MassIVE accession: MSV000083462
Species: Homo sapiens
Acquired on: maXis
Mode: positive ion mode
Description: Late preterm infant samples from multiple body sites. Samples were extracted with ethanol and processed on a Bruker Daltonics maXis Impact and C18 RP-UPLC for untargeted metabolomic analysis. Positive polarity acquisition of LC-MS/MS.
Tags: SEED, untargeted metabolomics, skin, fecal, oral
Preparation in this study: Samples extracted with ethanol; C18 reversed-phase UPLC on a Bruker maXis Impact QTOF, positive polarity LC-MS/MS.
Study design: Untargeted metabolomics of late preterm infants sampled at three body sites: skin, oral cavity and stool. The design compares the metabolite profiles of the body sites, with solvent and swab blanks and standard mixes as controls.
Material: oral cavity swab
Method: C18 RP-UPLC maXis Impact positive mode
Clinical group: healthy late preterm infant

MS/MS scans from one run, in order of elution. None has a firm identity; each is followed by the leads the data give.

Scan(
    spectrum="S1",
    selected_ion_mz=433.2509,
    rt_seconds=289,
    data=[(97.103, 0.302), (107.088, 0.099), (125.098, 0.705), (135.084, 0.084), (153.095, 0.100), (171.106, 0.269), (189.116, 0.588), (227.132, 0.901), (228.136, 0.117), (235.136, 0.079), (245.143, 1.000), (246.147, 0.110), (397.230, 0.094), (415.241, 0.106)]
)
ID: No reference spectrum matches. Formula: undetermined. Neutral losses: H2O to 415.241. Small ions: 125.098 C8H13O+, 97.103 C7H13+.

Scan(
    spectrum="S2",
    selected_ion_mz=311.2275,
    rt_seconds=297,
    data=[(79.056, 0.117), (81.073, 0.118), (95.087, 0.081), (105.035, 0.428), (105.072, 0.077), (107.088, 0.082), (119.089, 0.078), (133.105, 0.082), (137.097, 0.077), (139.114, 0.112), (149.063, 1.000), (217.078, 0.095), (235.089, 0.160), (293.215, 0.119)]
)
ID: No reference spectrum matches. Formula: undetermined. Small ions: 139.114 C9H15O+, 95.087 C7H11+, 79.056 C6H7+.

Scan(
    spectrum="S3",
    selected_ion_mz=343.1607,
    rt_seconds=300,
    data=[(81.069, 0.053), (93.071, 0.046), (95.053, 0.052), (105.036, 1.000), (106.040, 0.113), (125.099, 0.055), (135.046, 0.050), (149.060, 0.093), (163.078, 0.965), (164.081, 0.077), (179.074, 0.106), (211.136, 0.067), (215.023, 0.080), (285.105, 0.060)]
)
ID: Ion formula probably C20H24ClN2O+. A better scan would help confirm this. (p = 0.67)

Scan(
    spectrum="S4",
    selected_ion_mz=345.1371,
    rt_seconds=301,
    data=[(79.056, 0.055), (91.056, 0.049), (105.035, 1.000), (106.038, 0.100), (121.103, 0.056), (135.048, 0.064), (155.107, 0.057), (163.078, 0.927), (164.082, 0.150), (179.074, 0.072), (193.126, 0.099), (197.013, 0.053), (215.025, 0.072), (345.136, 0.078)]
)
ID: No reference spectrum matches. Formula: undetermined. Small ions: 121.103 C9H13+, 79.056 C6H7+.

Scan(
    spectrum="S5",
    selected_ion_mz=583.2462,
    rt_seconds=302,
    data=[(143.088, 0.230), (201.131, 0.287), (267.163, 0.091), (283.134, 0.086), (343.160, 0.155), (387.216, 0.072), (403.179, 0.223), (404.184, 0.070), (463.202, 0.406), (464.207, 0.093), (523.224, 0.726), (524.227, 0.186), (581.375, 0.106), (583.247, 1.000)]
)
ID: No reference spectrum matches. Candidate ion formulas, none certain: C26H39N4O9S+ 0.21. Neutral losses: C2H4O2 to 523.224.

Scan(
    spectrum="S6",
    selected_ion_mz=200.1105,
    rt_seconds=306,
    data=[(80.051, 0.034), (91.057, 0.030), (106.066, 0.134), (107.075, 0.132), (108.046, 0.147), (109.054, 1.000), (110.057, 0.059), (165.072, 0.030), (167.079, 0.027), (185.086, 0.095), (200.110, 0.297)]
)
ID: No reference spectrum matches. Candidate ion formulas, none certain: C10H18NOS+ 0.88.

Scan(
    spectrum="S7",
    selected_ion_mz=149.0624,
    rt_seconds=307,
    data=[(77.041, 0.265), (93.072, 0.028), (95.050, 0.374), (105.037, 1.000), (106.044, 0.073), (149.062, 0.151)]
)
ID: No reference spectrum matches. Candidate ion formulas, none certain: C6H13O2S+ 0.12.

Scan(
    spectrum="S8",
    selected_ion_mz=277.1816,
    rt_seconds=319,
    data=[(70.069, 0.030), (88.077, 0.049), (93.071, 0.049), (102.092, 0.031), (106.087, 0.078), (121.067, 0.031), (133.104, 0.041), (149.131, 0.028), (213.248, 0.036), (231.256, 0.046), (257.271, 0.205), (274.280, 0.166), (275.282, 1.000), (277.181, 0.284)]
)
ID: Ion formula probably C17H25O3+. A better scan would help confirm this. Much of the strong signal is not assigned to this ion.

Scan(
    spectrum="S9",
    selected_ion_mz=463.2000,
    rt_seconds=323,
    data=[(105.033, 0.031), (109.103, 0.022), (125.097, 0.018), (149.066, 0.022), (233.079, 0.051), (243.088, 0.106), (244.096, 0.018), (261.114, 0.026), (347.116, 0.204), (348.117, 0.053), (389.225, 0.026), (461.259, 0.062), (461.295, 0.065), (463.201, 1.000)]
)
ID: Ion formula probably C22H32NaO9+.

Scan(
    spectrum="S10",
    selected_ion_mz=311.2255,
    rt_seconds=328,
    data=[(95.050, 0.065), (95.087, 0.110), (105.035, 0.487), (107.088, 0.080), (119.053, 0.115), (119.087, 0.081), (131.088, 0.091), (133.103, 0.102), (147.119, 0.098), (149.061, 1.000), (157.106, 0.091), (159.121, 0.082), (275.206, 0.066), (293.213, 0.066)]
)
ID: Ion formula C18H31O4+; adduct and structure open. A better scan would help confirm this. (p = 0.92)

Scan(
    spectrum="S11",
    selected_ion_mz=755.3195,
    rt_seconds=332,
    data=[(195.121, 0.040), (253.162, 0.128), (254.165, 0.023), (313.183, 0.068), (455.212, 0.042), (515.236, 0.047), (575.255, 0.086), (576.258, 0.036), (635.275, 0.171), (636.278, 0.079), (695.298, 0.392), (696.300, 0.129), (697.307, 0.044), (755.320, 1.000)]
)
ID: Ion formula probably C34H52NaO17+. (p = 0.67)

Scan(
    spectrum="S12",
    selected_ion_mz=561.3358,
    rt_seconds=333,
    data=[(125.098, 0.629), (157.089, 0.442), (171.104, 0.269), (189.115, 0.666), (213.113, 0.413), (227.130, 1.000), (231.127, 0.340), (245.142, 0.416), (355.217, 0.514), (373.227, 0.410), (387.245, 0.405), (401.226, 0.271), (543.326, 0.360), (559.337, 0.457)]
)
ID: Ion formula probably C28H49O11+.

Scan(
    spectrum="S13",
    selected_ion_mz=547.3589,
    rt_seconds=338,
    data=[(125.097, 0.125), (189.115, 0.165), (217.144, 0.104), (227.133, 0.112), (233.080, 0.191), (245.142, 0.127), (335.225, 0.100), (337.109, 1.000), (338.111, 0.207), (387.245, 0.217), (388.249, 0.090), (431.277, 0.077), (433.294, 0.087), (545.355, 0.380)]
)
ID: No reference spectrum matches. Formula: undetermined.

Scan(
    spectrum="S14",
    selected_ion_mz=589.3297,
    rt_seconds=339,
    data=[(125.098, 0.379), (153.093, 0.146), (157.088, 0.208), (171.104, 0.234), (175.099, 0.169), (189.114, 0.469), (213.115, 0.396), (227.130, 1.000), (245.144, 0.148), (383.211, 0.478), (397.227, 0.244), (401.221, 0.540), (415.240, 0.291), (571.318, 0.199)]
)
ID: Ion formula probably C29H49O12+. This ion alone may not settle the call. (p = 0.72)

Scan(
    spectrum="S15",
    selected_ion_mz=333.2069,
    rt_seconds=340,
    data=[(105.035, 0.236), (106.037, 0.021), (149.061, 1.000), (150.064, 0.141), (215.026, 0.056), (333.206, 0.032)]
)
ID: Ion formula probably C20H29O4+. A better scan would help confirm this. (p = 0.81)

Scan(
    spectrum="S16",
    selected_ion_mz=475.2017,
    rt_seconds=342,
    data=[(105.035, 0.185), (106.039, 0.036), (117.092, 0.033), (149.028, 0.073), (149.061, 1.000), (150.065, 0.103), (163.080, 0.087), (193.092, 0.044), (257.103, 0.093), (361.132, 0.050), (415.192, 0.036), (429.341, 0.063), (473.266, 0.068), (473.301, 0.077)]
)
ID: C25H31O9+; most likely C25H30O9 as [M+H]+. No structure assigned. Likely class: Benzene and substituted derivatives. This ion alone may not settle the call. (p = 0.83)

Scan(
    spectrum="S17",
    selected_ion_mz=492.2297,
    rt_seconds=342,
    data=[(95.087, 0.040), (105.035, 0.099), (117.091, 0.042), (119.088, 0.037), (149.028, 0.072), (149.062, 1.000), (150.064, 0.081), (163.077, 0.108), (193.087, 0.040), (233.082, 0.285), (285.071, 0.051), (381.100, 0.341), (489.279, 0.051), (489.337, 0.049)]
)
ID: C25H34NO9+; most likely C25H30O9 as [M+NH4]+. No structure assigned. This ion alone may not settle the call. (p = 0.79)

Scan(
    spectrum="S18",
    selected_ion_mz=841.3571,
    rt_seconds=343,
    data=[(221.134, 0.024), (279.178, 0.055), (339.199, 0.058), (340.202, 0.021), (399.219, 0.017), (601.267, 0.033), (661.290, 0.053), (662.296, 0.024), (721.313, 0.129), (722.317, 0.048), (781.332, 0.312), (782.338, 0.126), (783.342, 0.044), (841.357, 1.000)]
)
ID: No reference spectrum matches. Formula: undetermined. Neutral losses: C2H4O2 to 781.332, C6H12O6 to 661.290.

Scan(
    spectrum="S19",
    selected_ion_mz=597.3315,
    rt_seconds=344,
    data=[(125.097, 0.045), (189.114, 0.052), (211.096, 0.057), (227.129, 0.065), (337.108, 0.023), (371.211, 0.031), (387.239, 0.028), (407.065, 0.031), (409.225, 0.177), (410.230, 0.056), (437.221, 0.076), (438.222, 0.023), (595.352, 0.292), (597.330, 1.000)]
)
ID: Ion formula C29H50NaO11+; adduct and structure open. (p = 0.98)

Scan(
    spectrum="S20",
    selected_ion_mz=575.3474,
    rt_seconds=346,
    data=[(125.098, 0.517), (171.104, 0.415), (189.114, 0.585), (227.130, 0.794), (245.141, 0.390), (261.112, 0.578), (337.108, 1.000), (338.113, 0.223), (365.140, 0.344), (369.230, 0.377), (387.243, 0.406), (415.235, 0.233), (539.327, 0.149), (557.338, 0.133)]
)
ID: Ion formula probably C29H51O11+. A better scan would help confirm this. (p = 0.69)

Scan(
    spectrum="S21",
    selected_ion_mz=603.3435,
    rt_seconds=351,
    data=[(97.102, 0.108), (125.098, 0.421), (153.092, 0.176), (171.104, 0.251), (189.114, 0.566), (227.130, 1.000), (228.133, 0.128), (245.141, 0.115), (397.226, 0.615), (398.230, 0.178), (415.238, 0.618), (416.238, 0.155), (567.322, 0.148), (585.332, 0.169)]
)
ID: Ion formula probably C30H51O12+.

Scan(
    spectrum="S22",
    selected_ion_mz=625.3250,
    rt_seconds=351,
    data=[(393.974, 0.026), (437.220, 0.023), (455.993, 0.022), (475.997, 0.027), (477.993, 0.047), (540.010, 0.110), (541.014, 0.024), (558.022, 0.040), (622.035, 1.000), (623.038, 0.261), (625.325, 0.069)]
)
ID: Ion formula probably C30H50NaO12+. A better scan would help confirm this. Much of the strong signal is not assigned to this ion.

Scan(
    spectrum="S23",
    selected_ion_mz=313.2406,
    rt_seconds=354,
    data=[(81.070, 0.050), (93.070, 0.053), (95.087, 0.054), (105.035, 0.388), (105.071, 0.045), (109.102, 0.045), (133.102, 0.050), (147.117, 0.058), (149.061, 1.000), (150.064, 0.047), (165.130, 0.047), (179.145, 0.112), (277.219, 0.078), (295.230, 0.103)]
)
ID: Ion formula C18H33O4+; adduct and structure open. A better scan would help confirm this. (p = 0.96)

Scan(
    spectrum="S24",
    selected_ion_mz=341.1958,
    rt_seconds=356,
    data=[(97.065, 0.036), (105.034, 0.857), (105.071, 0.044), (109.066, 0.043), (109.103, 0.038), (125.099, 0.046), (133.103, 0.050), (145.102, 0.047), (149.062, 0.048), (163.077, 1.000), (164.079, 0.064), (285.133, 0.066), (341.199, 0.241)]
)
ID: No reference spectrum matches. Candidate ion formulas, none certain: C18H29O6+ 0.76.

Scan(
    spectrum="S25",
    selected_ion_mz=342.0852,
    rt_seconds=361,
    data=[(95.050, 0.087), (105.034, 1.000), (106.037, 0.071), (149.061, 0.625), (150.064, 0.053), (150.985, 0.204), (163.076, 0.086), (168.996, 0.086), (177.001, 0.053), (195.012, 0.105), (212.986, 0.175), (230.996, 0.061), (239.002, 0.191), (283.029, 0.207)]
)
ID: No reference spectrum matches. Candidate ion formulas, none certain: C11H21ClN3O5S+ 0.19.

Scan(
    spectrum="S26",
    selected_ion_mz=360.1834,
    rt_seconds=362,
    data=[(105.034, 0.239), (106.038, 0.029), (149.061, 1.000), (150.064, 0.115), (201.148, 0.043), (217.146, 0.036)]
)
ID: Ion formula probably C20H26NO5+. (p = 0.53)

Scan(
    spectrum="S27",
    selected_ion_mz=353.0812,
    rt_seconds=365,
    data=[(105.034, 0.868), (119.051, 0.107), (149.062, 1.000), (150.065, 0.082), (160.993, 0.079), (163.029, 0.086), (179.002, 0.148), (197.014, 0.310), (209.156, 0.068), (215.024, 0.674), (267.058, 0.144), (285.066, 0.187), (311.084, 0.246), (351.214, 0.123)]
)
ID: [M+K]+ of C18H18O5, probably Diethylene glycol dibenzoate, O=C(OCCOCCOC(=O)c1ccccc1)c1ccccc1. A better scan would help confirm this. (p = 0.80).
Structure candidates for C18H18O5 [M+K]+, most likely first: Diethylene glycol dibenzoate, O=C(OCCOCCOC(=O)c1ccccc1)c1ccccc1 80%; other 20%

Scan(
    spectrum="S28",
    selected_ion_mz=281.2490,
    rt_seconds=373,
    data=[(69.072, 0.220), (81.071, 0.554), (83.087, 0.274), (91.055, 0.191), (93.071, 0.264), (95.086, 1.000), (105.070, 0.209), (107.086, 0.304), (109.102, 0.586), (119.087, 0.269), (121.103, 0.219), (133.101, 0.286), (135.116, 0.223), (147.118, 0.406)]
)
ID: A weak lead: FA 18:1;O, C18H34O3, [M+H-H2O]+. (p = 0.55)

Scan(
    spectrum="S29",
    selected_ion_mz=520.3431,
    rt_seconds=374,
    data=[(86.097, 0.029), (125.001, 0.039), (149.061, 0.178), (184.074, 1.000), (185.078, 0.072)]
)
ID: C26H51NO7P+; most likely C26H50NO7P as [M+H]+. No structure assigned. (p = 0.89)
